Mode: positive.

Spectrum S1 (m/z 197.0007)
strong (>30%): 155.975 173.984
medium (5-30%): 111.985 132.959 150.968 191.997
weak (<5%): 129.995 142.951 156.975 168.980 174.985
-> Reads as inorganic or metal-containing ion. (p = 0.80). Eluted at 94 s.

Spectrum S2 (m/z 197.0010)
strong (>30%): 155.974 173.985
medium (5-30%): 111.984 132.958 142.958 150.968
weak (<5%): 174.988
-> Reads as inorganic or metal-containing ion. (p = 0.80). Eluted at 57 s.

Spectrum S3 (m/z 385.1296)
strong (>30%): 134.025 136.062 [C5H6N5+] 206.997 250.985 385.127 [C14H21N6O5S+ (precursor)]
medium (5-30%): 137.047 [C7H7NO2+•] 137.066 208.976 209.969 250.074 [C9H16NO5S+ (loss of C5H5N5)] 251.988 268.993 323.011 383.032
-> [M+H]+ of C14H20N6O5S; best candidate, uncertain: S-adenosylhomocysteine, Nc1ncnc2c1ncn2C1OC(CSCCC(N)C(=O)O)C(O)C1O. (p = 0.56). Eluted at 53 s.
Candidates for C14H20N6O5S [M+H]+, with the chance of each: 56% S-adenosylhomocysteine, Nc1ncnc2c1ncn2C1OC(CSCCC(N)C(=O)O)C(O)C1O; 4% Nc1ncnc2c1ncn2C1OC(CSCCC(N)OC=O)C(O)C1O; 40% other

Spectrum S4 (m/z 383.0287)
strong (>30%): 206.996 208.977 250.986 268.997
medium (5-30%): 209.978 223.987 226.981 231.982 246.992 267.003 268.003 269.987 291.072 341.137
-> Precursor loses C5H8O4 to 250.986, C6H8O6 to 206.996. Eluted at 70 s.

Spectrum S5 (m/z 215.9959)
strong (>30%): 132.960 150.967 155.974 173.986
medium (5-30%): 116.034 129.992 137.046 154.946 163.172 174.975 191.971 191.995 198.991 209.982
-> Reads as inorganic or metal-containing ion. (p = 0.80). Eluted at 54 s.

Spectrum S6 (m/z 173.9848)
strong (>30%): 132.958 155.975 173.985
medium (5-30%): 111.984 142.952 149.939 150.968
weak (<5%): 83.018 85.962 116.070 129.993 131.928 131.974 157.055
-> Reads as inorganic or metal-containing ion. (p = 0.80). Eluted at 79 s.

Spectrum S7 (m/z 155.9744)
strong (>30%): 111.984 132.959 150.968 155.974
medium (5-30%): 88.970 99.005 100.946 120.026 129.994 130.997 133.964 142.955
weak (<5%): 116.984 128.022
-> Reads as inorganic or metal-containing ion. (p = 0.80). Eluted at 80 s.

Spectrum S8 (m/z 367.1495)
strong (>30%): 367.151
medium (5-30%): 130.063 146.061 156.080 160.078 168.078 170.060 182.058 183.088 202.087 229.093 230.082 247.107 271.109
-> Ion formula probably C17H23N2O7+. Eluted at 74 s.

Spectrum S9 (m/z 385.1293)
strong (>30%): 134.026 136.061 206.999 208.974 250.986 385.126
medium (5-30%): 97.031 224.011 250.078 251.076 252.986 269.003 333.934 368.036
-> [M+H]+ of C14H20N6O5S; best candidate, uncertain: S-adenosylhomocysteine, Nc1ncnc2c1ncn2C1OC(CSCCC(N)C(=O)O)C(O)C1O. Eluted at 52 s.

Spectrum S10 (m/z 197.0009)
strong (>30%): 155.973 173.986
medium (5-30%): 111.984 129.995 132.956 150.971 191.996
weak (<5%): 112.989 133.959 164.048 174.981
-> Reads as inorganic or metal-containing ion. (p = 0.80). Eluted at 55 s.

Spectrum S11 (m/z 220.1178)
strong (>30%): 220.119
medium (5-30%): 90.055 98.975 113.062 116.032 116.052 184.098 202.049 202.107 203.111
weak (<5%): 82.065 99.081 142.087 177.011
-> Precursor loses H2O to 202.107. By mass alone: 90.055 C3H8NO2+, 82.065 C5H8N+. Eluted at 96 s.

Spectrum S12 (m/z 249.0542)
strong (>30%): 146.026 [C5H8NO2S+ (loss of C3H5NO3)] 203.049 [C7H11N2O3S+ (loss of CH2O2)] 249.054 [C8H13N2O5S+ (precursor)]
medium (5-30%): 98.978 100.020 116.964 [C3HO3S+ (loss of C5H12N2O2)] 137.011 150.057 151.973 160.989 204.053 207.021 220.001 231.025
-> Ion formula probably C8H13N2O5S+. (p = 0.53). Eluted at 49 s.

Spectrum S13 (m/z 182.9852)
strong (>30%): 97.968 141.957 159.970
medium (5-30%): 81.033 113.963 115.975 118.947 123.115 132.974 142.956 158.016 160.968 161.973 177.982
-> Reads as inorganic or metal-containing ion. (p = 0.80). Eluted at 94 s.

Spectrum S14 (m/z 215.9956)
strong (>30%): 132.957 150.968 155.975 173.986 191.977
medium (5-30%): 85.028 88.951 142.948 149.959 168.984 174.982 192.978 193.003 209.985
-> Reads as inorganic or metal-containing ion. (p = 0.80). Eluted at 53 s.

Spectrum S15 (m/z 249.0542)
strong (>30%): 203.048 [C7H11N2O3S+ (loss of CH2O2)] 249.053 [C8H13N2O5S+ (precursor)]
medium (5-30%): 76.037 88.024 100.018 146.024 147.028 159.066 163.946 166.092 189.009 [C6H7NO4S+•] 204.048 222.066 231.072
-> Ion C8H13N2O5S+, likely [M+H]+ of C8H12N2O5S; structure open. A better scan would help confirm this. (p = 0.86). Eluted at 48 s.
Candidates for C8H12N2O5S [M+H]+, with the chance of each: 10% O=C(O)CNC(=O)C1CSCC(C(=O)O)N1 (in silico); 90% other

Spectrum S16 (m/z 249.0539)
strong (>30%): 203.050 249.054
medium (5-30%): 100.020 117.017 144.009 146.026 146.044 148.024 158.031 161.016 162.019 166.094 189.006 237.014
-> Ion formula C8H13N2O5S+; adduct and structure open. A better scan would help confirm this. Eluted at 49 s.

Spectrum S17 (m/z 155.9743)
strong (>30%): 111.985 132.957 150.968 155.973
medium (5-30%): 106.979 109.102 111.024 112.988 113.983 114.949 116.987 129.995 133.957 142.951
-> Reads as inorganic or metal-containing ion. (p = 0.80). Eluted at 47 s.

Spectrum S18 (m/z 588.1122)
strong (>30%): 136.063 428.041 [C15H16N3O8P2+ (loss of C2H12N2O6)] 588.107 [C17H28N5O14P2+ (precursor)]
medium (5-30%): 97.029 [C5H5O2+] 330.057 348.075 349.098 429.031 524.067 542.067 [C15H22N5O13P2+ (loss of C2H6O)] 543.069
weak (<5%): 101.060 [C5H9O2+] 569.260 586.187
-> Tentatively CCOC1OC(COP(=O)(O)OP(=O)(O)OCC2OC(n3cnc4c(N)ncnc43)C(O)C2O)C(O)C1O or a related isomer (C17H27N5O14P2, [M+H]+). (p = 0.52). Eluted at 91 s.
Candidates for C17H27N5O14P2 [M+H]+, with the chance of each: 49% CCOC1OC(COP(=O)(O)OP(=O)(O)OCC2OC(n3cnc4c(N)ncnc43)C(O)C2O)C(O)C1O; 51% other

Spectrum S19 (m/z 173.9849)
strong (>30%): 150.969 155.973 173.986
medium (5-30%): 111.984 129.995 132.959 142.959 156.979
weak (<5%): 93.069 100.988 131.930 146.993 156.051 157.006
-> Reads as inorganic or metal-containing ion. (p = 0.80). Eluted at 75 s.

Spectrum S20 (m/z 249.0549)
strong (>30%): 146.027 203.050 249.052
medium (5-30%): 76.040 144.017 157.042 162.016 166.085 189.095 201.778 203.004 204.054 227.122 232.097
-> Precursor loses CH2O2 to 203.050. By mass alone: 76.040 C2H6NO2+. Eluted at 47 s.

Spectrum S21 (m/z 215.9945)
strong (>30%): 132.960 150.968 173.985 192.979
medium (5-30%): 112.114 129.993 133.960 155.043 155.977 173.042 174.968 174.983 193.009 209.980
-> Reads as inorganic or metal-containing ion. (p = 0.65). Eluted at 50 s.

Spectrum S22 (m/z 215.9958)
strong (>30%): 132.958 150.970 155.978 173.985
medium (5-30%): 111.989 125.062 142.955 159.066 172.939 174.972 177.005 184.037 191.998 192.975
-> Reads as inorganic or metal-containing ion. (p = 0.80). Eluted at 55 s.

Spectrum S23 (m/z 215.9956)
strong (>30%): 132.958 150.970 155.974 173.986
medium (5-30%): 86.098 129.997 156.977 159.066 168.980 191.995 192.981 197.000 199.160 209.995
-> Reads as inorganic or metal-containing ion. (p = 0.80). Eluted at 49 s.

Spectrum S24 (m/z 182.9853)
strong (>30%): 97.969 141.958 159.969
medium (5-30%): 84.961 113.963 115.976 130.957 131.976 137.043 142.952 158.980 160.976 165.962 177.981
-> Reads as inorganic or metal-containing ion. (p = 0.80). Eluted at 61 s.

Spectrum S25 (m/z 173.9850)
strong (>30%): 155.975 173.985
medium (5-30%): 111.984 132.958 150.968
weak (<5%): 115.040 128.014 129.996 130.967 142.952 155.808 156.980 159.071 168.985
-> Reads as inorganic or metal-containing ion. (p = 0.80). Eluted at 77 s.

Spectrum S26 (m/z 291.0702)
strong (>30%): 159.027 [C5H4N4NaO+ (loss of C5H8O4)] 291.070 [C10H12N4NaO5+ (precursor)]
medium (5-30%): 86.095 129.071 160.030 173.986 233.040 256.845
weak (<5%): 132.962 148.066 240.049 243.055 249.016 262.904
-> Likely Inosine, O=c1nc[nH]c2c1ncn2C1OC(CO)C(O)C1O (C10H12N4O5, [M+Na]+). Likely class: Purine nucleosides. Another ion of the same compound would help confirm this. (p = 0.85). Eluted at 46 s.

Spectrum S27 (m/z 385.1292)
strong (>30%): 134.027 [C4H8NO2S+] 136.063 [C7H8N2O+•] 207.001 208.980 250.072 [C13H8N5O+ (loss of CH13NO4S)] 250.984 269.002
medium (5-30%): 88.021 [C3H6NS+] 162.197 251.989 253.021 323.006 370.097 385.126 [C14H21N6O5S+ (precursor)]
-> [M+H]+ of C14H20N6O5S; best candidate, uncertain: S-adenosylhomocysteine, Nc1ncnc2c1ncn2C1OC(CSCCC(N)C(=O)O)C(O)C1O. (p = 0.56). Eluted at 55 s.
Candidates for C14H20N6O5S [M+H]+, with the chance of each: 56% S-adenosylhomocysteine, Nc1ncnc2c1ncn2C1OC(CSCCC(N)C(=O)O)C(O)C1O; 44% other

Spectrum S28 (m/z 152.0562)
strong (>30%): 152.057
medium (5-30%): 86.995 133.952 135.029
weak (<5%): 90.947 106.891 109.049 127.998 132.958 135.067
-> Ion formula C5H6N5O+; adduct and structure open. A better scan would help confirm this. Eluted at 52 s.

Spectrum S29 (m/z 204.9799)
strong (>30%): 132.959 [C3HO4S+ (loss of C3H4O2)] 176.985 [C5H5O5S+ (loss of CO)]
medium (5-30%): 98.974 116.966 142.953 149.136 150.964 153.001 158.972 177.992 178.955 179.021 182.997 194.992
-> Ion formula probably C6H5O6S+. (p = 0.57). Eluted at 77 s.

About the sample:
Organism or sample type: Mus musculus
Instrument: Bruker impact HD (Q-TOF)
Study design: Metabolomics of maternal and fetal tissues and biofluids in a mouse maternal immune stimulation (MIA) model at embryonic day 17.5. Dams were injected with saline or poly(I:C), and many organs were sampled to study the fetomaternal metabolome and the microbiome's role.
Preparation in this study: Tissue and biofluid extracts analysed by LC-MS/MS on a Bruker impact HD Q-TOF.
Sample metadata: time: embryonic day 17.5
Study: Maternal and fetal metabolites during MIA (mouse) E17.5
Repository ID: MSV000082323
